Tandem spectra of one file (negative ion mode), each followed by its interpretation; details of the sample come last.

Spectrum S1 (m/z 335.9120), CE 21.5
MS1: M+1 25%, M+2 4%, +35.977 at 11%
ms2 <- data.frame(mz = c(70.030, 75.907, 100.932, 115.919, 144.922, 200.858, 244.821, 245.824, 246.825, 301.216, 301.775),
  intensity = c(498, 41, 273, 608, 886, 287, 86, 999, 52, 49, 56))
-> Reads as inorganic or metal-containing ion. It comes off at 2320 s.

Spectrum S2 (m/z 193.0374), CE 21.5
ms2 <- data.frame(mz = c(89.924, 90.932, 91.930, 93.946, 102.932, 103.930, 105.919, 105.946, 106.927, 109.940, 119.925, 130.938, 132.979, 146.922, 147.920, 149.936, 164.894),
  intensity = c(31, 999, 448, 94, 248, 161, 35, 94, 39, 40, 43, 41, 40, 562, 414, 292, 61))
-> Reads as inorganic or metal-containing ion. The spectrum may be mixed. It comes off at 2318 s.

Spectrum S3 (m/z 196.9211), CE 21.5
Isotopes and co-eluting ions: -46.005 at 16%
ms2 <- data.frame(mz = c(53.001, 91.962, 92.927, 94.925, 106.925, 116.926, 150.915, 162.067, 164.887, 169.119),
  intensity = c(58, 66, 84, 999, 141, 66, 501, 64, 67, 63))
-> Reads as inorganic or metal-containing ion. This scan alone may not settle the call. It comes off at 2323 s.

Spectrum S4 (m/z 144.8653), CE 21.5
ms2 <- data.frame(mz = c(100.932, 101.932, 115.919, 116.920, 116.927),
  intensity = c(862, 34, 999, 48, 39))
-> Reads as inorganic or metal-containing ion. The spectrum may be mixed. It comes off at 2318 s.

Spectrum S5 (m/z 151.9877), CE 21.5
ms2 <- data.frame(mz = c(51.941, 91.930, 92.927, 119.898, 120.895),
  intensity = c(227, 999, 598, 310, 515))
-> Reads as inorganic or metal-containing ion. It comes off at 2318 s.

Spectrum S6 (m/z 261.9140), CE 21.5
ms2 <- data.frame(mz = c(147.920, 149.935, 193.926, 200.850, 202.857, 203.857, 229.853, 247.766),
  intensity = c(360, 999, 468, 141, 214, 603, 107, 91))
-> Reads as inorganic or metal-containing ion. It comes off at 2316 s.

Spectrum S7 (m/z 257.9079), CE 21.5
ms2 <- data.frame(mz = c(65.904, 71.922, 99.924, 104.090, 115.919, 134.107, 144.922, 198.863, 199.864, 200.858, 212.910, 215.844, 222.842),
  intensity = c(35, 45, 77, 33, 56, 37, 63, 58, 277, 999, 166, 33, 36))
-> Reads as inorganic or metal-containing ion. It comes off at 2320 s.

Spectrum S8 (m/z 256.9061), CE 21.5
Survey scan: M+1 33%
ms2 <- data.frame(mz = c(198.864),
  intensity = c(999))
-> Reads as inorganic or metal-containing ion. This scan alone may not settle the call. It comes off at 2320 s.

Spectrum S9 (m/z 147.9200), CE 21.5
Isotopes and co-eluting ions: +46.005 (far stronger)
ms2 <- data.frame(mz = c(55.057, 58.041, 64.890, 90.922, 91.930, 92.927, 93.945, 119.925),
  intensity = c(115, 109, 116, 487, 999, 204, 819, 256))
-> Reads as inorganic or metal-containing ion. It comes off at 2319 s.

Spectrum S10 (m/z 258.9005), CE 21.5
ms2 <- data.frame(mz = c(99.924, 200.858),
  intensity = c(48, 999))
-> Reads as inorganic or metal-containing ion. This scan alone may not settle the call. It comes off at 2318 s.

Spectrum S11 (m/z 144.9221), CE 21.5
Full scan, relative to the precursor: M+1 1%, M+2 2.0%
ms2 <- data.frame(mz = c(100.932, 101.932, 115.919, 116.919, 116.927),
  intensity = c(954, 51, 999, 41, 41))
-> Reads as inorganic or metal-containing ion. It comes off at 2319 s.

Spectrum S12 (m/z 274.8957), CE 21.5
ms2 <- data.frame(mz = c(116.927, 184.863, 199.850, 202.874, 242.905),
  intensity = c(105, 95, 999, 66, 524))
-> Reads as inorganic or metal-containing ion. It comes off at 2319 s.

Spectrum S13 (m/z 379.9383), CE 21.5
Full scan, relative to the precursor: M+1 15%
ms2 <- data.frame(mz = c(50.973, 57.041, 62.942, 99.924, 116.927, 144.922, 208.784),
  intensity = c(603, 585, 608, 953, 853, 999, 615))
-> Reads as inorganic or metal-containing ion. This scan alone may not settle the call. It comes off at 2319 s.

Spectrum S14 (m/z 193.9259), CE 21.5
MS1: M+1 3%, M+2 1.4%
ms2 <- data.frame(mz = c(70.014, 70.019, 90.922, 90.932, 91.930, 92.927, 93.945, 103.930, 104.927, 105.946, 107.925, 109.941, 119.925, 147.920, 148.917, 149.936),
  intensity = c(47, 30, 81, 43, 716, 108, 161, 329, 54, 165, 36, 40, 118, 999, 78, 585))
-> Reads as inorganic or metal-containing ion. It comes off at 2318 s.

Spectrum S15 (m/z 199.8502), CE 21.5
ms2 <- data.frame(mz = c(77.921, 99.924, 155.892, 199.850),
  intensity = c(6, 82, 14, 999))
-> Reads as inorganic or metal-containing ion. This scan alone may not settle the call. It comes off at 2320 s.

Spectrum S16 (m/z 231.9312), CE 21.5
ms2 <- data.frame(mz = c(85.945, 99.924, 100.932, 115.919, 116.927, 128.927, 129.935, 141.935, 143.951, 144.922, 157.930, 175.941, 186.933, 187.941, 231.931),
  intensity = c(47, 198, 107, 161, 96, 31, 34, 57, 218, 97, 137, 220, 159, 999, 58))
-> Reads as inorganic or metal-containing ion. It comes off at 2317 s.

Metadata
Species: Solanum lycopersicum
MS platform: Thermo Q Exactive Plus Orbitrap
Study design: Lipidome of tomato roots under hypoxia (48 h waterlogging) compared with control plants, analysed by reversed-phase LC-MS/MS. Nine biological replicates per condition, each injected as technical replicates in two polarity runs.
Method: C30 reversed phase, negative mode
Extract: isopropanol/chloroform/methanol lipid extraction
Treatment: hypoxia (48 h waterlogging)
Strain: Moneymaker
Material: roots
Study: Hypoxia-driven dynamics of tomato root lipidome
